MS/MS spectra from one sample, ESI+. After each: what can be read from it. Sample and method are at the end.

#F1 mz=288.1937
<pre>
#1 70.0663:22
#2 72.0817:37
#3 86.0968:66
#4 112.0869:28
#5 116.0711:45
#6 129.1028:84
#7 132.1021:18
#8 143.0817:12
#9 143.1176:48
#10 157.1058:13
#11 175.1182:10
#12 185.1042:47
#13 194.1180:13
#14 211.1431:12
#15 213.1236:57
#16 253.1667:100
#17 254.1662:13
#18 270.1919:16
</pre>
By mass alone: 116.0711 C5H10NO2+, 86.0968 C5H12N+, 72.0817 C4H10N+, 70.0663 C4H8N+. Commonly read as 86.0968 (leucine or isoleucine immonium), 70.0663 (proline immonium), though other structures fit. Formula: undetermined. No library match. RT 1.5 min.

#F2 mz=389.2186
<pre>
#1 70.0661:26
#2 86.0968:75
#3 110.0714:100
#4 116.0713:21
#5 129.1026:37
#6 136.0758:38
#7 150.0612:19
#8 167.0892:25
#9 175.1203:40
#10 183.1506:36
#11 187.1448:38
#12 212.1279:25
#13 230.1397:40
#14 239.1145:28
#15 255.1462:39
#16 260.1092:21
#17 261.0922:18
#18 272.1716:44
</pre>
By mass alone: 116.0713 C5H10NO2+, 86.0968 C5H12N+, 70.0661 C4H8N+. Commonly read as 86.0968 (leucine or isoleucine immonium), 70.0661 (proline immonium), though other structures fit. Formula candidates: C20H29N4O4+ (score 0.09, explains 92%). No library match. RT 1.6 min.

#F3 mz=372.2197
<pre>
#1 86.0965:26 "C5H12N+"
#2 112.0858:21 "C5H10N3+"
#3 116.0707:29 "C5H10NO2+"
#4 150.0912:39 "C9H12NO+"
#5 154.0873:22 "C8H12NO2+"
#6 157.1084:21 "C6H13N4O+"
#7 185.1021:23 "C7H13N4O2+"
#8 198.1133:47 "C10H16NO3+"
#9 212.1277:26 "C11H18NO3+"
#10 213.1240:81 "C10H17N2O3+"
#11 216.1238:67 "C10H18NO4+"
#12 253.1672:100 "C12H21N4O2+"
#13 254.1664:18
#14 263.1763:34 "C15H23N2O2+"
#15 270.1951:29 "C12H24N5O2+"
#16 330.1967:36
#17 352.1991:21
#18 369.2246:62
</pre>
Tentative composition C16H30N5O5+. The call may need more than this one scan. RT 1.6 min.
Candidates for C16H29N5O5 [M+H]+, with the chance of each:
  12% CC(N)C(=O)NCC(=O)N1CCCC1C(=O)NC(CCCCN)C(=O)O (in silico)
  88% not listed

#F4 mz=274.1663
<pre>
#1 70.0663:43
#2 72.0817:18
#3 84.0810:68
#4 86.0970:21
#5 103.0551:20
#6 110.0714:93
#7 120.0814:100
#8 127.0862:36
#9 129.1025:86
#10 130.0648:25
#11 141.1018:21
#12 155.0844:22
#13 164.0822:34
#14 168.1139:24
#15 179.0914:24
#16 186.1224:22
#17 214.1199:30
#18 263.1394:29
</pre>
By mass alone: 86.0970 C5H12N+, 84.0810 C5H10N+, 72.0817 C4H10N+, 70.0663 C4H8N+. Commonly read as 86.0970 (leucine or isoleucine immonium), 84.0810 (lysine or pipecolate immonium), 70.0663 (proline immonium), though other structures fit. Formula: undetermined. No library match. RT 1.6 min.

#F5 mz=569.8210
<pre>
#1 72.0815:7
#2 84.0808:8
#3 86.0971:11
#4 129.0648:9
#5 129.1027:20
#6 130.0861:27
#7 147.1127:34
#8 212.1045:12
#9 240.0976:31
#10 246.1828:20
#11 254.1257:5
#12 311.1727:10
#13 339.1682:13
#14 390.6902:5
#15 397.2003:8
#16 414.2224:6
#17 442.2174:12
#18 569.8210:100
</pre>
By mass alone: 86.0971 C5H12N+, 84.0808 C5H10N+, 72.0815 C4H10N+. Commonly read as 86.0971 (leucine or isoleucine immonium), 84.0808 (lysine or pipecolate immonium), though other structures fit. Formula: undetermined. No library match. RT 1.7 min.

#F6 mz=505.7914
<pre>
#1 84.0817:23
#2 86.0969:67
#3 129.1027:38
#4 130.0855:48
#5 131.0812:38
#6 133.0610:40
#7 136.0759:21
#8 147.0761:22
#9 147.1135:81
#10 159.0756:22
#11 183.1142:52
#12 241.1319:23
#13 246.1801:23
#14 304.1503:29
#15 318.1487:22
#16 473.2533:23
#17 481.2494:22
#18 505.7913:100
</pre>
By mass alone: 86.0969 C5H12N+, 84.0817 C5H10N+. Commonly read as 86.0969 (leucine or isoleucine immonium), 84.0817 (lysine or pipecolate immonium), though other structures fit. Formula: undetermined. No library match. RT 1.7 min.

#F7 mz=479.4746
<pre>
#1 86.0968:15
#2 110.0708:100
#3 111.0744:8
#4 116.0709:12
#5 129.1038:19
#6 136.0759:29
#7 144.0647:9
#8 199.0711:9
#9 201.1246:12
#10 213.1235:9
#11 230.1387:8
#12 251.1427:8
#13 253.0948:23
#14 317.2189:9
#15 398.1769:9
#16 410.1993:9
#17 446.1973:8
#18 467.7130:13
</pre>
By mass alone: 129.1038 C6H13N2O+, 116.0709 C5H10NO2+, 86.0968 C5H12N+. Commonly read as 86.0968 (leucine or isoleucine immonium), though other structures fit. Formula: undetermined. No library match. RT 1.7 min.

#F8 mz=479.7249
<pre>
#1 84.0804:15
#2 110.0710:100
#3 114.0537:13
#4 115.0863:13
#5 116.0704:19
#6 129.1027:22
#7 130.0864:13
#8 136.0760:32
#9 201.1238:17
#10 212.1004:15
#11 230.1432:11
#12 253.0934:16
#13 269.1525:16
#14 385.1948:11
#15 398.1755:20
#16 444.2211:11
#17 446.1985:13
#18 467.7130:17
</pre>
By mass alone: 116.0704 C5H10NO2+, 115.0863 C5H11N2O+, 84.0804 C5H10N+. Formula: undetermined. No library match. RT 1.7 min.

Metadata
Source given for the study: food metagenome
Acquired on: maXis
Preparation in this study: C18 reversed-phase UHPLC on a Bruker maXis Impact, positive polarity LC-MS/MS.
Method: maXis Impact C18 RP-UHPLC positive mode
Material: dijon mustard
Setting: food
Project: GFOP CMI workshop test data
